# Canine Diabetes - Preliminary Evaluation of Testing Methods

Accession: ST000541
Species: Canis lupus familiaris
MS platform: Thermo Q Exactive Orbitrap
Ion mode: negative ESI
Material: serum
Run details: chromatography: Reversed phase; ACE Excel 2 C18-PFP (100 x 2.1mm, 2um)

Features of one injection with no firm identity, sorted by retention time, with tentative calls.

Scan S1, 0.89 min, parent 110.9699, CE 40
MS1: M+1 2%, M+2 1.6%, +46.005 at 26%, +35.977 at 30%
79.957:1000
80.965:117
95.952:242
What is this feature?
Likely inorganic or metal-containing ion.

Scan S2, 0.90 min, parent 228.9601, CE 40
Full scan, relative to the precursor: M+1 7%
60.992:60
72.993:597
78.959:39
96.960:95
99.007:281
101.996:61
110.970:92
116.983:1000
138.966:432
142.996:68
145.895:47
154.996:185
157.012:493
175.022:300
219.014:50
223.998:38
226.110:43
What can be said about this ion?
Likely inorganic or metal-containing ion. A better scan would help confirm this.

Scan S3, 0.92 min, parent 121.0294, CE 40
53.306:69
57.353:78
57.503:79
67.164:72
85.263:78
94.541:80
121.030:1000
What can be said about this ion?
The ion is C7H5O2-. Possibly formed in the source.

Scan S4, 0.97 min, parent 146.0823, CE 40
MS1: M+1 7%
59.013:1000 = C2H3O2- (C4H9NO lost)
74.961:82
85.029:14
88.988:74
102.949:27
118.967:34
129.019:12
146.083:140 = C6H12NO3- precursor
What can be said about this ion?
Ion C6H12NO3-, likely [M-H]- of C6H13NO3; structure open.

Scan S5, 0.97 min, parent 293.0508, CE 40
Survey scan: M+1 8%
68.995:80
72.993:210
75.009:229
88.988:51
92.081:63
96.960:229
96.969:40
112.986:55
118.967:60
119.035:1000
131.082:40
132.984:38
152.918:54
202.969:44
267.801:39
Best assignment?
Formula candidates: C10H13O10- 0.90. Top candidate: [M-H]- of C10H14O10. Under C10H13O10-: assigned ions: 119.035 C4H7O4-, 88.988 C2HO4-, 75.009 C2H3O3-, 72.993 C2HO3-. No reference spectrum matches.

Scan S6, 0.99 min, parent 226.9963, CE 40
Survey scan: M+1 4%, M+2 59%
59.013:135 = C2H3O2-
64.935:83
71.014:174 = C3H3O2-
72.992:94 = C2HO3-
73.029:102 = C3H5O2-
99.009:535 = C4H3O3-
111.055:109
112.988:1000 = C4HO4-
152.918:525
180.912:198
Identity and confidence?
Ion C6H8ClO7-, likely [M+Cl]- of C6H8O7; structure open. Another ion of the same compound would help confirm this.

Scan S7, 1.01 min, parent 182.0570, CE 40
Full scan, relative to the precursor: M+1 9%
92.993:143
93.046:1000 = C5H5N2- (C2H3NO3 lost)
94.917:206
95.024:179 = C4H3N2O- (C3H5NO2 lost)
138.067:265 = C6H8N3O- (CO2 lost)
Which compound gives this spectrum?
Ion C7H8N3O3-, likely [M-H]- of C7H9N3O3; structure open.

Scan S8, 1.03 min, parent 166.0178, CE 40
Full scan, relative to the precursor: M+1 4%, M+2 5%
58.029:13
78.958:9
79.957:789
80.965:109 = HO3S- (C4H7NO lost)
96.960:48 = HO4S- (C4H7N lost)
98.855:9
100.040:80 = C4H6NO2- (H2O2S lost)
102.056:54 = C4H8NO2- (O2S lost)
106.981:259 = C2H3O3S- (C2H5NO lost)
124.008:82 = C2H6NO3S- taurine
136.933:22
138.930:49
166.018:1000 = C4H8NO4S- precursor
Which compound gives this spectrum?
Likely N-Acetyltaurine, CC(=O)NCCS(=O)(=O)O (C4H9NO4S, [M-H]-). Likely class: Organic sulfonic acids and derivatives.
Chance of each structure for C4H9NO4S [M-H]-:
  73% N-Acetyltaurine, CC(=O)NCCS(=O)(=O)O
  27% something else

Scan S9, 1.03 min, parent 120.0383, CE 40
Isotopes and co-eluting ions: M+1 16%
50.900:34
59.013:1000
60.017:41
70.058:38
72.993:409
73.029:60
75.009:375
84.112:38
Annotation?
[M-H]- of C4H8O4; a weak lead is 4-Deoxythreonic acid, CC(O)C(O)C(=O)O or something close to it. Likely class: Organooxygen compounds. What was isolated is the M+1 isotope of that ion.

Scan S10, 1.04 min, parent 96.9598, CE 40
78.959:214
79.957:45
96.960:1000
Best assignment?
The ion is HO4S-. Possibly formed in the source.

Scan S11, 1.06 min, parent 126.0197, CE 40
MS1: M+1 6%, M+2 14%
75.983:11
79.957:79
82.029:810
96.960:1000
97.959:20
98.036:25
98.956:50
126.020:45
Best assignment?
Ion C5H4NO3-, likely [M-H]- of C5H5NO3; structure open.

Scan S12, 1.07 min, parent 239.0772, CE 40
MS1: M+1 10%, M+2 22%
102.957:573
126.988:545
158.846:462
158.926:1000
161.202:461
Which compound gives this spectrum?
Tentative composition C8H15O8-. Some main peaks are unassigned, so the spectrum may be mixed.

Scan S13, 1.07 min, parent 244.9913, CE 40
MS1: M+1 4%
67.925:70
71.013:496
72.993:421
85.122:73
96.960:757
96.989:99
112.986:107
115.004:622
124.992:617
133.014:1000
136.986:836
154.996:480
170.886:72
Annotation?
Formula: undetermined. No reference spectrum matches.

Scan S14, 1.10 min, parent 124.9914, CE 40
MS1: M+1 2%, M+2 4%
79.957:56
96.960:1000 = HO4S- hydrogen sulfate
124.992:405 = C2H5O4S- precursor
Identity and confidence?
C2H6O4S, seen as [M-H]-; assigned to Ethyl sulfate, CCOS(=O)(=O)O. Likely class: Organic sulfuric acids and derivatives.
Chance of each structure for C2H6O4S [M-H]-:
  96% Ethyl sulfate, CCOS(=O)(=O)O
  4% something else

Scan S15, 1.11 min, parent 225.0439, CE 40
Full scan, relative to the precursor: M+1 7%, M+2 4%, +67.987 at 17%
59.013:1000 = C2H3O2-
68.995:51
71.013:423 = C3H3O2-
74.024:36
84.005:41
84.990:71
85.025:49
88.988:306 = C2HO4-
89.024:430 = C3H5O3-
101.024:147 = C4H5O3-
113.024:54 = C5H5O3-
119.035:68 = C4H7O4-
130.830:37
156.963:46
164.934:43
172.800:43
Which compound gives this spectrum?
Ion C7H13O6S-, likely [M-H]- of C7H14O6S; structure open. Likely class: Organooxygen compounds.
Chance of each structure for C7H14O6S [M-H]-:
  36% 2-(hydroxymethyl)-6-(sulfanylmethoxy)oxane-3,4,5-triol, OCC1OC(OCS)C(O)C(O)C1O
  20% 2-(hydroxymethyl)-6-methylsulfanyloxyoxane-3,4,5-triol, CSOC1OC(CO)C(O)C(O)C1O
  3% 6-(hydroxymethyl)-2-(sulfanylmethyl)oxane-2,3,4,5-tetrol, OCC1OC(O)(CS)C(O)C(O)C1O
  41% something else
